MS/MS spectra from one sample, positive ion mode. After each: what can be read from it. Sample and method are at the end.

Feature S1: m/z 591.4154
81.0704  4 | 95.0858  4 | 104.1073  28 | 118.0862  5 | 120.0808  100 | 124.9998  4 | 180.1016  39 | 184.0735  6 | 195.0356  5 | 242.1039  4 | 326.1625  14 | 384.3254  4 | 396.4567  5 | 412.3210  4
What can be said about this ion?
Likely formula C37H54N2O4 ([M+H]+, ion C37H55N2O4+). tR 7.5 min.
Candidates for C37H54N2O4 [M+H]+, with the chance of each: 15% CCCCCCCCC=CCCCCCCCC(=O)NC(Cc1ccccc1)C(=O)NC(Cc1ccccc1)C(=O)OC (in silico) | 85% something else
Peak assignments: 81.0704: C6H9+ | 95.0858: C7H11+ | 104.1073: C5H14NO+ | 118.0862: C5H12NO2+ | 120.0808: C8H10N+ | 180.1016: C10H14NO2+ | 326.1625: C19H22N2O3+• | 412.3210: C27H42NO2+

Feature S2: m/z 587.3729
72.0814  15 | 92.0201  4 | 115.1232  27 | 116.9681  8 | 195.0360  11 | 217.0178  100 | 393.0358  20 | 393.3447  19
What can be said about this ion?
Low-mass fragments fit 115.1232 C6H15N2+, 72.0814 C4H10N+. No confident formula. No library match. tR 7.5 min.

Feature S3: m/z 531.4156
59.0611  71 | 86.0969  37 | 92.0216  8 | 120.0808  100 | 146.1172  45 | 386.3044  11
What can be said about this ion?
Likely formula C32H54N2O4 ([M+H]+, ion C32H55N2O4+). Class: Carboxylic acids and derivatives. tR 7.7 min.
Candidates for C32H54N2O4 [M+H]+, with the chance of each: 17% CCCCCCCCCCCC(=O)NC(Cc1ccccc1)C(=O)NC(CCCCCCCCC)C(=O)O | 14% CCCCCCCCCCCC(=O)NC(Cc1ccccc1)C(=O)NCCCCCCCCCCC(=O)O | 7% CCCCCCCCCCCCCCCCC(=O)NC(Cc1ccccc1)C(=O)NC(CC(C)C)C(=O)O (in silico) | 62% something else
Peak assignments: 59.0611: C2H7N2+ | 86.0969: C5H12N+ | 120.0808: C8H10N+ | 146.1172: C7H16NO2+

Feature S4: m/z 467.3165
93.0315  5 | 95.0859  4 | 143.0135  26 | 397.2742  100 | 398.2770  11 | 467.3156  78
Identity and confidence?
Formula candidates: C30H43O4+, score 0.17. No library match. tR 7.8 min.

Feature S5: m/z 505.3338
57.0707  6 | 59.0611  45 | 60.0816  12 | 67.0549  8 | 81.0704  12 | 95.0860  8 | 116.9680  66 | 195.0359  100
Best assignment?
Low-mass fragments fit 95.0860 C7H11+, 81.0704 C6H9+, 67.0549 C5H7+. No confident formula. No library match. tR 8.0 min.

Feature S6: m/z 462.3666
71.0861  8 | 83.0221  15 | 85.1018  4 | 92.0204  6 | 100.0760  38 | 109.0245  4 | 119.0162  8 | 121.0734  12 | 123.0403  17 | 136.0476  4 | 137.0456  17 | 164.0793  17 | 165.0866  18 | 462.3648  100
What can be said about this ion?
Low-mass fragments fit 137.0456 C5H5N4O+, 100.0760 C5H10NO+, 85.1018 C6H13+, 71.0861 C5H11+. No confident formula. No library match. tR 8.0 min.

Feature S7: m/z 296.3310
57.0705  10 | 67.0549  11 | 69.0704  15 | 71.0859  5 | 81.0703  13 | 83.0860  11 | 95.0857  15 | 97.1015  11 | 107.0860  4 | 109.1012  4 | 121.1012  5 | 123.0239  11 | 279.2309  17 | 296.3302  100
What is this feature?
Composition C20H42N+; not identified further. tR 8.2 min.
Peak assignments: 57.0705: C4H9+ | 67.0549: C5H7+ | 69.0704: C5H9+ | 71.0859: C5H11+ | 81.0703: C6H9+ | 83.0860: C6H11+ | 95.0857: C7H11+ | 97.1015: C7H13+ | 109.1012: C8H13+ | 296.3302: C20H42N+ precursor

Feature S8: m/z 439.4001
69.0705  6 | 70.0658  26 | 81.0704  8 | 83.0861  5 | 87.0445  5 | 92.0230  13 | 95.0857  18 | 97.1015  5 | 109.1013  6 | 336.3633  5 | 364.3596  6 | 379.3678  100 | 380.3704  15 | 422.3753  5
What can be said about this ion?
Low-mass fragments fit 109.1013 C8H13+, 97.1015 C7H13+, 95.0857 C7H11+, 81.0704 C6H9+, 69.0705 C5H9+. No confident formula. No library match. tR 8.4 min.

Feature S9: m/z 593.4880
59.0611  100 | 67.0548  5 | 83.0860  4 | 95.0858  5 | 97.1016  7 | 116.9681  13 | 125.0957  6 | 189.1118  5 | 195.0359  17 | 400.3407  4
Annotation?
Low-mass fragments fit 97.1016 C7H13+, 95.0858 C7H11+. No confident formula. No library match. tR 8.8 min.

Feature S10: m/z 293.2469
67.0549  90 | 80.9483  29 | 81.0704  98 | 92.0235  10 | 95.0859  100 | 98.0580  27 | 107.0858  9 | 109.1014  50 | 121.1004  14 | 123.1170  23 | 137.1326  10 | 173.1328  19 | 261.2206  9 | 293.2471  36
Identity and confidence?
Probably FA 18:3 methyl ester, C19H32O2, as [M+H]+. tR 8.9 min.
Peak assignments: 67.0549: C5H7+ | 81.0704: C6H9+ | 95.0859: C7H11+ | 107.0858: C8H11+ | 109.1014: C8H13+ | 123.1170: C9H15+ | 137.1326: C10H17+ | 293.2471: C19H33O2+ precursor

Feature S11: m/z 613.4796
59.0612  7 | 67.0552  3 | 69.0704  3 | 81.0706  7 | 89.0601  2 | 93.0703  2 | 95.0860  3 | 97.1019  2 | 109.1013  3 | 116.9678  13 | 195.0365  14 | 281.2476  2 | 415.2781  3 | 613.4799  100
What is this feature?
Low-mass fragments fit 109.1013 C8H13+, 97.1019 C7H13+, 95.0860 C7H11+, 93.0703 C7H9+, 89.0601 C4H9O2+, 81.0706 C6H9+, 69.0704 C5H9+. No confident formula. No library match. tR 9.0 min.

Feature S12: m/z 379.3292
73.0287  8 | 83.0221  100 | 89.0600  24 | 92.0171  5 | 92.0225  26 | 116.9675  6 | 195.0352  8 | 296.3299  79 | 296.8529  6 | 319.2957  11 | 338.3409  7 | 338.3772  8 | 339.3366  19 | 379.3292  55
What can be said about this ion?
Low-mass fragments fit 89.0600 C4H9O2+, 73.0287 C3H5O2+. Possible markers: 89.0600 (polyethylene glycol unit). No confident formula. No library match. tR 9.1 min.

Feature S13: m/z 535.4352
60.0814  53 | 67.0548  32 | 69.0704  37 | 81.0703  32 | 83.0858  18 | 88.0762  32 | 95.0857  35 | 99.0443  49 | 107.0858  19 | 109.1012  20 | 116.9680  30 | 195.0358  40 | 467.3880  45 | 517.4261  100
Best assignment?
Losses from the precursor: H2O to 517.4261. Low-mass fragments fit 109.1012 C8H13+, 107.0858 C8H11+, 99.0443 C5H7O2+, 95.0857 C7H11+, 88.0762 C4H10NO+, 83.0858 C6H11+, 81.0703 C6H9+, 69.0704 C5H9+, 67.0548 C5H7+, 60.0814 C3H10N+. No confident formula. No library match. tR 9.3 min.

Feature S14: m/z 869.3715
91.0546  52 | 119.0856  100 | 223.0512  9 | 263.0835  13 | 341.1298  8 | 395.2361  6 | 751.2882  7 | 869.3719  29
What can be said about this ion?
Tentative composition C53H59O7P2+. tR 9.4 min.
Peak assignments: 91.0546: C7H7+ | 119.0856: C9H11+ | 263.0835: C14H16O3P+ | 395.2361: C22H36O4P+ | 869.3719: C53H59O7P2+ precursor

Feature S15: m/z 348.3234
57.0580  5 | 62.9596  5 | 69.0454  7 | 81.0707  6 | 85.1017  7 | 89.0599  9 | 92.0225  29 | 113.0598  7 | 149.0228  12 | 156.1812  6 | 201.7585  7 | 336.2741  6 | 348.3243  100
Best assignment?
Composition C21H43NNaO+; not identified further. Another ion of the same compound would help confirm this. tR 9.5 min.

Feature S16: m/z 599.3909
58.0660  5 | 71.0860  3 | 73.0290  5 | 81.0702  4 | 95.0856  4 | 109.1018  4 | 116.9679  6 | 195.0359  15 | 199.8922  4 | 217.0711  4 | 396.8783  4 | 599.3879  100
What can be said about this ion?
Low-mass fragments fit 109.1018 C8H13+, 95.0856 C7H11+, 81.0702 C6H9+, 73.0290 C3H5O2+, 71.0860 C5H11+. No confident formula. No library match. tR 9.5 min.

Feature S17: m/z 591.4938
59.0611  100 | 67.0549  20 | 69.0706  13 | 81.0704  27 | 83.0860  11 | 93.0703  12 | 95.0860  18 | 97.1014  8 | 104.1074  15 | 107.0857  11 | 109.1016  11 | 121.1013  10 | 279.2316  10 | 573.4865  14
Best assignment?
Losses from the precursor: H2O to 573.4865. Low-mass fragments fit 121.1013 C9H13+, 109.1016 C8H13+, 107.0857 C8H11+, 104.1074 C5H14NO+, 97.1014 C7H13+, 95.0860 C7H11+, 93.0703 C7H9+, 83.0860 C6H11+, 81.0704 C6H9+, 67.0549 C5H7+. Possible markers: 104.1074 (choline). No confident formula. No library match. tR 10.1 min.

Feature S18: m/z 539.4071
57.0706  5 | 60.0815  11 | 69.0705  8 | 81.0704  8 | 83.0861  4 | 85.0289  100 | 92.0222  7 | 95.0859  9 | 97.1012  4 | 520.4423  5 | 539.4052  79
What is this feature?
Low-mass fragments fit 95.0859 C7H11+, 85.0289 C4H5O2+, 81.0704 C6H9+, 69.0705 C5H9+. Possible markers: 85.0289 (the acylcarnitine marker). No confident formula. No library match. tR 10.2 min.

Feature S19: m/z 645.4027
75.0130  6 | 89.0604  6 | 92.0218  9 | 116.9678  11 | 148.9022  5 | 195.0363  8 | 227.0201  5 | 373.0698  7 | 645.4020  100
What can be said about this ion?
Tentative composition C38H58KN2O4+. Another ion of the same compound would help confirm this. tR 10.3 min.

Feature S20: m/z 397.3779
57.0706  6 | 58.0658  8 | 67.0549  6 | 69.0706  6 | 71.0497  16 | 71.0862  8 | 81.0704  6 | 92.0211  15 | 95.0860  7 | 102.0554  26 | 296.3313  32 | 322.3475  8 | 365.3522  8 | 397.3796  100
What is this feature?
Losses from the precursor: CH4O to 365.3522, C2H5NO2 to 322.3475. Low-mass fragments fit 102.0554 C4H8NO2+, 95.0860 C7H11+, 81.0704 C6H9+, 71.0862 C5H11+, 71.0497 C4H7O+, 67.0549 C5H7+. Formula candidates: C24H49N2O2+, score 0.44. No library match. tR 10.5 min.

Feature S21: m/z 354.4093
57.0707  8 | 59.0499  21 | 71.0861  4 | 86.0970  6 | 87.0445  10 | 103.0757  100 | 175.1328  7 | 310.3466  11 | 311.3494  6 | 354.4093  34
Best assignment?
Low-mass fragments fit 103.0757 C5H11O2+, 87.0445 C4H7O2+, 86.0970 C5H12N+. No confident formula. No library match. tR 10.5 min.

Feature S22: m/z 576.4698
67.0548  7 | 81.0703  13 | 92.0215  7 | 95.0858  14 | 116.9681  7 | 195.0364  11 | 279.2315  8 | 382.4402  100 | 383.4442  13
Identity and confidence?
Low-mass fragments fit 95.0858 C7H11+, 81.0703 C6H9+, 67.0548 C5H7+. No confident formula. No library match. tR 10.9 min.

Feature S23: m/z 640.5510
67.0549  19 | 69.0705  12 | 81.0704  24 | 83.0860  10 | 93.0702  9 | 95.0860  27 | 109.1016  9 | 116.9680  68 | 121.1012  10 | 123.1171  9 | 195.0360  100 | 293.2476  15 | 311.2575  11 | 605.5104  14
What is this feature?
Low-mass fragments fit 123.1171 C9H15+, 121.1012 C9H13+, 109.1016 C8H13+, 95.0860 C7H11+, 93.0702 C7H9+, 83.0860 C6H11+, 81.0704 C6H9+, 69.0705 C5H9+. No confident formula. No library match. tR 11.4 min.

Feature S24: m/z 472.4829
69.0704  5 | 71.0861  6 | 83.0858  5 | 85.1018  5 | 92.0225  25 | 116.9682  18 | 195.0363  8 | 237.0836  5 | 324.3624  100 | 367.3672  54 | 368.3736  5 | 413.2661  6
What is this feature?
Low-mass fragments fit 83.0858 C6H11+, 71.0861 C5H11+, 69.0704 C5H9+. No confident formula. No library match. tR 11.8 min.

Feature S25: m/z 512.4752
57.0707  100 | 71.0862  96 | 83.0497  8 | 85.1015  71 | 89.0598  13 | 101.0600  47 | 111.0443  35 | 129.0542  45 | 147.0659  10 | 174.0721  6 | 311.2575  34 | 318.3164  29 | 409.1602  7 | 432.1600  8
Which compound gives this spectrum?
Composition C32H63O4+; not identified further. Class: Fatty Acyls. The selected precursor is its M+1 isotope peak. tR 12.0 min.

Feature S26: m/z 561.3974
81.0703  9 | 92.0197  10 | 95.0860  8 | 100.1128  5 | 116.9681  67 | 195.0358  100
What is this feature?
Low-mass fragments fit 100.1128 C6H14N+, 95.0860 C7H11+, 81.0703 C6H9+. No confident formula. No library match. tR 12.2 min.

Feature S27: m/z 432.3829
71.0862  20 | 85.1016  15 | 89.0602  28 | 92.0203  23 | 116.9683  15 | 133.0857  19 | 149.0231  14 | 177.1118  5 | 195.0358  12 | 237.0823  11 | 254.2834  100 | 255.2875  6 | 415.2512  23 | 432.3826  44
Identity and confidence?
Tentative composition C28H50NO2+. This spectrum alone may not be enough to confirm it. tR 12.4 min.

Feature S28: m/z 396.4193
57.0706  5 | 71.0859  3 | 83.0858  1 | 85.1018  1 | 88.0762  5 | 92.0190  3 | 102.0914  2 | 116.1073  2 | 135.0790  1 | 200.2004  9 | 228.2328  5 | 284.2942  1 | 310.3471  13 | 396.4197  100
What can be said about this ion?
Tentatively N-dodecyltetradecanamide, CCCCCCCCCCCCCC(=O)NCCCCCCCCCCCC or a related isomer (C26H53NO, [M+H]+). Class: Fatty Acyls. tR 12.5 min.
Candidates for C26H53NO [M+H]+, with the chance of each: 19% N-tetradecyldodecanamide, CCCCCCCCCCCCCCNC(=O)CCCCCCCCCCC | 13% N-octyloctadecanamide, CCCCCCCCCCCCCCCCCC(=O)NCCCCCCCC | 12% N-dodecyltetradecanamide, CCCCCCCCCCCCCC(=O)NCCCCCCCCCCCC | 56% something else
Peak assignments: 57.0706: C4H9+ | 71.0859: C5H11+ | 83.0858: C6H11+ | 85.1018: C6H13+ | 88.0762: C4H10NO+ | 102.0914: C5H12NO+ | 116.1073: C6H14NO+ | 200.2004: C12H26NO+ | 228.2328: C14H30NO+ | 310.3471: C21H44N+ (C5H10O lost) | 396.4197: C26H54NO+ precursor

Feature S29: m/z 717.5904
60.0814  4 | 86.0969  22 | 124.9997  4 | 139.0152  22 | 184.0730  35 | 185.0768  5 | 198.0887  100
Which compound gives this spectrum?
Likely formula C40H82N2O6P ([M]+, ion C40H82N2O6P+). tR 12.8 min.
Peak assignments: 60.0814: C3H10N+ | 86.0969: C5H12N+ | 124.9997: C2H6O4P+ | 139.0152: C3H8O4P+ | 184.0730: C5H15NO4P+ | 198.0887: C6H17NO4P+

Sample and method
Organism or sample type: Homo sapiens
MS platform: Q-Exactive MS
Study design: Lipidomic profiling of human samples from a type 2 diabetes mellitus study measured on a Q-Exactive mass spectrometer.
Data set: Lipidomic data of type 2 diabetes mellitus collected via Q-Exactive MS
